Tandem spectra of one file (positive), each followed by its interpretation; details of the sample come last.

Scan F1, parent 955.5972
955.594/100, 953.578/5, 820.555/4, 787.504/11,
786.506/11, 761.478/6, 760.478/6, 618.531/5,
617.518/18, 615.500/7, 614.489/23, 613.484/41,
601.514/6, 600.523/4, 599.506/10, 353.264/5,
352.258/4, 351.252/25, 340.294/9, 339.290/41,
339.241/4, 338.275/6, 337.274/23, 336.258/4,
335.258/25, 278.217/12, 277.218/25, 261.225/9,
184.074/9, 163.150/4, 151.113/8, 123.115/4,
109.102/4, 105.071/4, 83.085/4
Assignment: By mass alone: 109.102 C8H13+, 83.085 C6H11+. Formula: undetermined. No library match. Eluted at 9.3 min.

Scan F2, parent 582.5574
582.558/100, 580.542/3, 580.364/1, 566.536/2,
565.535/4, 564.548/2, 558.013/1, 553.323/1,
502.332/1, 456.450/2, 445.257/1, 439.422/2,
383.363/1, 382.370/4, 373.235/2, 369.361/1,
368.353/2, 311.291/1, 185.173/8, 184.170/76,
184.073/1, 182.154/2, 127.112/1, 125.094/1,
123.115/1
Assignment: Formula candidates: C35H72N3O3+, score 0.43. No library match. Eluted at 9.3 min.

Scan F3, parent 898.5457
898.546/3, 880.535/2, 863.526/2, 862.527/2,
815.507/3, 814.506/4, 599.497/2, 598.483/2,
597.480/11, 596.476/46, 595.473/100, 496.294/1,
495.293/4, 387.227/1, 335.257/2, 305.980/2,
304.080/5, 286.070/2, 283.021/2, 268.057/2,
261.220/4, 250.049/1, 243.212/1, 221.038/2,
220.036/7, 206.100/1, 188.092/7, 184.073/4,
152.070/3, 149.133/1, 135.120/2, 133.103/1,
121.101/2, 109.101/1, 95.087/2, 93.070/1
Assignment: Ion formula probably C47H81NO13P+. Confidence 0.81. Eluted at 9.5 min.
Fragment ions: 188.092: C8H14NO4+; 304.080: C8H19NO9P+; 814.506: C46H73NO9P+ loss of CH8O4; 898.546: C47H81NO13P+ precursor

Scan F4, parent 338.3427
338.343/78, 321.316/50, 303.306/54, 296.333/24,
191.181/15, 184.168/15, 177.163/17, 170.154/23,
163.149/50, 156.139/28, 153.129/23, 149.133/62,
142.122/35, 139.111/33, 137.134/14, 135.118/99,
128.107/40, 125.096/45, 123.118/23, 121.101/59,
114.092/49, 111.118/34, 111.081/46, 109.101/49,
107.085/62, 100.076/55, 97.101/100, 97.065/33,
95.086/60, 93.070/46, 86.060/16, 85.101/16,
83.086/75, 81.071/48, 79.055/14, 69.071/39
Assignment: C22H44NO+; most likely C22H43NO as [M+H]+. No structure assigned. Confidence 0.97. Eluted at 9.8 min.
Fragment ions: 69.071: C5H9+; 79.055: C6H7+; 81.071: C6H9+; 83.086: C6H11+; 85.101: C6H13+; 86.060: C4H8NO+; 93.070: C7H9+; 95.086: C7H11+; 97.065: C6H9O+; 97.101: C7H13+; 100.076: C5H10NO+; 107.085: C8H11+; 109.101: C8H13+; 111.081: C7H11O+; 111.118: C8H15+; 114.092: C6H12NO+; 121.101: C9H13+; 125.096: C8H13O+; 128.107: C7H14NO+; 135.118: C10H15+; 139.111: C9H15O+ loss of C13H29N; 149.133: C11H17+ loss of C11H27NO; 156.139: C9H18NO+ loss of C13H26; 163.149: C12H19+ loss of C10H25NO; 170.154: C10H20NO+ loss of C12H24; 177.163: C13H21+ loss of C9H23NO; 296.333: C20H42N+ loss of C2H2O; 303.306: C22H39+ loss of H2O + NH3; 321.316: C22H41O+ loss of NH3; 338.343: C22H44NO+ precursor

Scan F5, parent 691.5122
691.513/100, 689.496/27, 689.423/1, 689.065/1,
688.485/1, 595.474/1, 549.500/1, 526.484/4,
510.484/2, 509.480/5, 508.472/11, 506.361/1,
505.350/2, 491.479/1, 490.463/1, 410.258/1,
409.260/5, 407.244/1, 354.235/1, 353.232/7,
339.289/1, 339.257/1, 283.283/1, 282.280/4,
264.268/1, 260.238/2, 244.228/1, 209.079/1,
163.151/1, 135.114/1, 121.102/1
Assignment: Ion formula probably C39H72NaO8+. A better scan would help confirm this. Eluted at 9.6 min.

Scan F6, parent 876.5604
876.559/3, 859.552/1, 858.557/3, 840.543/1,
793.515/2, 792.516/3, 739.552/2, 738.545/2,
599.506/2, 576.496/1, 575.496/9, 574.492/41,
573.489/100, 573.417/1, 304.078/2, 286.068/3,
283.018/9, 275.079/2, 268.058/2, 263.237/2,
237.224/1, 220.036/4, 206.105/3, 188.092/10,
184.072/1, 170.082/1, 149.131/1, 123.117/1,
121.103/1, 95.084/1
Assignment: Ion formula probably C43H84NNaO13P+. This ion alone may not settle the call. Confidence 0.62. Eluted at 10.1 min.
Fragment ions: 188.092: C8H14NO4+; 876.559: C43H84NNaO13P+ precursor

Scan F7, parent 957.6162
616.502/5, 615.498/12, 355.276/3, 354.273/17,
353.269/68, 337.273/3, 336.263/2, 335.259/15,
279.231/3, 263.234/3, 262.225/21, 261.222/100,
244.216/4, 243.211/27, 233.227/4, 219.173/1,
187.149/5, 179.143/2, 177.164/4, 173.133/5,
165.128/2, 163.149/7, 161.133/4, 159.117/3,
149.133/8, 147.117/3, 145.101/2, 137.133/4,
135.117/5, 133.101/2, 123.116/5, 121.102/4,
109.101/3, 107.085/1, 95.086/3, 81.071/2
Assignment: By mass alone: 163.149 C12H19+, 149.133 C11H17+, 135.117 C10H15+. Formula: undetermined. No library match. Eluted at 9.6 min.

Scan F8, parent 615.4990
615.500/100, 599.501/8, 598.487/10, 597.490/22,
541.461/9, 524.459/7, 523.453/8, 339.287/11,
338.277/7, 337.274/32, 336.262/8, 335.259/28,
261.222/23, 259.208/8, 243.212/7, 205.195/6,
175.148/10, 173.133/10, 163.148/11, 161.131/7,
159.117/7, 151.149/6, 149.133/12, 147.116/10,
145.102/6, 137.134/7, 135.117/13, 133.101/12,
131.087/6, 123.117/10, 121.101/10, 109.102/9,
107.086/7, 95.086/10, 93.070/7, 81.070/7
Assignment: Composition C39H67O5+; not identified further. Confidence 1.00. Eluted at 10.0 min.
Fragment ions: 81.070: C6H9+; 93.070: C7H9+; 95.086: C7H11+; 107.086: C8H11+; 109.102: C8H13+; 121.101: C9H13+; 123.117: C9H15+; 131.087: C10H11+; 133.101: C10H13+; 135.117: C10H15+; 145.102: C11H13+; 149.133: C11H17+; 151.149: C11H19+; 159.117: C12H15+; 163.148: C12H19+; 173.133: C13H17+; 175.148: C13H19+; 205.195: C15H25+; 243.212: C18H27+; 261.222: C18H29O+; 335.259: C21H35O3+; 523.453: C36H59O2+ loss of C3H8O3; 524.459: C36H60O2+•; 597.490: C39H65O4+ loss of H2O; 615.500: C39H67O5+ precursor

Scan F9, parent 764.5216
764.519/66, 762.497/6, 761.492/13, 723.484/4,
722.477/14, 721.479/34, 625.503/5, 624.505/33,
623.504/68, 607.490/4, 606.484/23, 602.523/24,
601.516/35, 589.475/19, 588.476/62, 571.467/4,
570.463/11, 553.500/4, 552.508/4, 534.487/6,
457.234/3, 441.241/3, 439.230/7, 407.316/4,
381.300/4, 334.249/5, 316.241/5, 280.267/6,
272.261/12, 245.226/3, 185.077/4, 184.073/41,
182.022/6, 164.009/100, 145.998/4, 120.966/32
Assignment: Ion formula probably C41H76NNaO8P+. Confidence 0.76. Eluted at 9.3 min.
Fragment ions: 145.998: C2H6NNaO3P+; 164.009: C2H8NNaO4P+; 381.300: C23H41O4+; 534.487: C32H65NNaO3+; 553.500: C38H65O2+; 570.463: C31H66NNaO4P+ loss of C10H10O4; 721.479: C39H71NaO8P+ loss of C2H5N; 722.477: C38H70NNaO8P+ loss of C3H6; 764.519: C41H76NNaO8P+ precursor

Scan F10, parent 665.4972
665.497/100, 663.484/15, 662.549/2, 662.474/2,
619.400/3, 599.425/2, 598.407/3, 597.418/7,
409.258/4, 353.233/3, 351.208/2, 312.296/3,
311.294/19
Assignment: Ion formula probably C37H70NaO8+. A better scan would help confirm this. Eluted at 9.5 min.

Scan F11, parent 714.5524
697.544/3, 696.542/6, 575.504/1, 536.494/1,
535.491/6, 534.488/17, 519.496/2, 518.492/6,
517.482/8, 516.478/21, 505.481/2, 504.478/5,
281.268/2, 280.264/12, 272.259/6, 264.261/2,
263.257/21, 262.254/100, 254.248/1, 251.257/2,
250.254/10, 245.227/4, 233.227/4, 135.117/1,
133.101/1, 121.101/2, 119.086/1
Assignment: A weak lead: HexCer 34:2;O3, C40H75NO9, [M+H]+. Confidence 0.53. Eluted at 9.9 min.
Fragment ions: 233.227: C17H29+; 245.227: C18H29+; 250.254: C17H32N+; 262.254: C18H32N+; 272.259: C16H34NO2+; 280.264: C18H34NO+; 504.478: C33H62NO2+; 516.478: C34H62NO2+ loss of C6H14O7; 696.542: C40H74NO8+ loss of H2O

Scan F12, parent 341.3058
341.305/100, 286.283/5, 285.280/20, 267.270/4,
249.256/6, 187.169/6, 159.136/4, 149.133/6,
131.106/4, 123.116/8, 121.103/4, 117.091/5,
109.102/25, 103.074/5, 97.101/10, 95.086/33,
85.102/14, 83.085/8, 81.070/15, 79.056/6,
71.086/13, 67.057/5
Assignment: Likely the lipid MG 18:0 (C21H42O4, [M+H-H2O]+). Confidence 0.71. Eluted at 9.2 min.
Fragment ions: 71.086: C5H11+; 81.070: C6H9+; 83.085: C6H11+; 85.102: C6H13+; 95.086: C7H11+; 97.101: C7H13+; 109.102: C8H13+; 117.091: C6H13O2+; 123.116: C9H15+; 131.106: C7H15O2+; 149.133: C11H17+ loss of C10H24O3; 187.169: C11H23O2+ loss of C10H18O; 285.280: C18H37O2+ loss of C3H4O; 341.305: C21H41O3+ precursor

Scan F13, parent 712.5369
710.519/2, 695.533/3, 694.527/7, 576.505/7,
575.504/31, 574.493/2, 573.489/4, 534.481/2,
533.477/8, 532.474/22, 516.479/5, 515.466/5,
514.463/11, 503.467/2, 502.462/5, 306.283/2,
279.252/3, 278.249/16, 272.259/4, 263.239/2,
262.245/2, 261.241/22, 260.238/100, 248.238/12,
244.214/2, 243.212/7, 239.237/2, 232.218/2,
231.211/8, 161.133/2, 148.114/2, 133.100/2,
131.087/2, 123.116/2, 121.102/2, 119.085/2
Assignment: A weak lead: HexCer 34:3;O3, C40H73NO9, [M+H]+. Confidence 0.67. Eluted at 9.6 min.
Fragment ions: 231.211: C17H27+; 243.212: C18H27+; 248.238: C17H30N+; 260.238: C18H30N+; 272.259: C16H34NO2+; 278.249: C18H32NO+; 502.462: C33H60NO2+; 514.463: C34H60NO2+ loss of C6H14O7; 516.479: C34H62NO2+ loss of C6H12O7; 532.474: C34H62NO3+ loss of C6H12O6; 575.504: C37H67O4+ loss of C3H7NO5; 694.527: C40H72NO8+ loss of H2O

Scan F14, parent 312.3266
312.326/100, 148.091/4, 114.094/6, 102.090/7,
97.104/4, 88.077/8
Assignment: C20H42NO+; most likely C20H41NO as [M+H]+. No structure assigned. Eluted at 9.7 min.

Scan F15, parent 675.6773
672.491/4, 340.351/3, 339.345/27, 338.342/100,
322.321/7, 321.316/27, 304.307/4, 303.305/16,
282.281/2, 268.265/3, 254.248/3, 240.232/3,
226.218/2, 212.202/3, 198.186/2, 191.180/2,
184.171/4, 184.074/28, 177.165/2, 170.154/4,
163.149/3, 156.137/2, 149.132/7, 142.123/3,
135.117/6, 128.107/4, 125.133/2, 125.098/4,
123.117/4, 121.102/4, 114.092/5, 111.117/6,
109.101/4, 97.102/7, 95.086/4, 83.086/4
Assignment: Ion formula probably C44H87N2O2+. Confidence 0.85. Eluted at 9.8 min.
Fragment ions: 95.086: C7H11+; 97.102: C7H13+; 111.117: C8H15+; 114.092: C6H12NO+; 123.117: C9H15+; 135.117: C10H15+; 149.132: C11H17+; 184.171: C11H22NO+; 303.305: C22H39+; 321.316: C22H41O+; 338.342: C22H44NO+

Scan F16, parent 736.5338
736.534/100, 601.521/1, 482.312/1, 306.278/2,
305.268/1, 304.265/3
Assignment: C40H75NNaO9+; most likely C40H75NO9 as [M+Na]+. No structure assigned. A better scan would help confirm this. Confidence 0.74. Eluted at 10.0 min.
Fragment ions: 304.265: C20H34NO+; 306.278: C18H37NNaO+; 601.521: C39H69O4+ loss of CH6NNaO5; 736.534: C40H75NNaO9+ precursor

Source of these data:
Source given for the study: food metagenome
Mass spectrometer: maXis
Preparation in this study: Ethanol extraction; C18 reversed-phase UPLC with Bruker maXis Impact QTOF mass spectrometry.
Sample metadata: extract: ethanol; material: food; method: C18 RP-UPLC, Bruker maXis Impact QTOF
Dataset: ONR - Human Diet - QTOF
Tags: food
Accession: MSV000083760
